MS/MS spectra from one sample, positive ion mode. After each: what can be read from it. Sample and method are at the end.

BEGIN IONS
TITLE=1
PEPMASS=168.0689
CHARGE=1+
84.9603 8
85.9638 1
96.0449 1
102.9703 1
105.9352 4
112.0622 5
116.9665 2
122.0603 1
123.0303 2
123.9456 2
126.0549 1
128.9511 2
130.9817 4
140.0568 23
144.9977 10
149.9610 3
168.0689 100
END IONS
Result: Ion formula probably C5H14NO3S+. This ion alone may not settle the call. RT = 47 s

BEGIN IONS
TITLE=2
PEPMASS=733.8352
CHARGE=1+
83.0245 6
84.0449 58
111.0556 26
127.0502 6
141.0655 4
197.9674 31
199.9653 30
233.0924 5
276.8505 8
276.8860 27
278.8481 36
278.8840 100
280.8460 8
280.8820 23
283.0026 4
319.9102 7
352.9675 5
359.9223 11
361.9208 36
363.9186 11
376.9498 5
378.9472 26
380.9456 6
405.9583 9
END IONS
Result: Formula: undetermined. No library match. RT = 247 s

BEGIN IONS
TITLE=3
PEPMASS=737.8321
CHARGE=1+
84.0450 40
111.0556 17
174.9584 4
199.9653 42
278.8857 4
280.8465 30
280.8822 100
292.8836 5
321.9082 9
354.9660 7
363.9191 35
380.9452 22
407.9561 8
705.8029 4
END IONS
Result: Formula: undetermined. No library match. RT = 248 s

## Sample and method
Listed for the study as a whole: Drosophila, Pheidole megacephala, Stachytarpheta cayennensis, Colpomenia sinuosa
MS platform: Q Exactive
Preparation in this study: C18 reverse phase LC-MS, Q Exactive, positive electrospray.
Material: insect
Extract: methanol-water (4:1)
Latitude and longitude as deposited: 21.64 N, 158.07 W
Method: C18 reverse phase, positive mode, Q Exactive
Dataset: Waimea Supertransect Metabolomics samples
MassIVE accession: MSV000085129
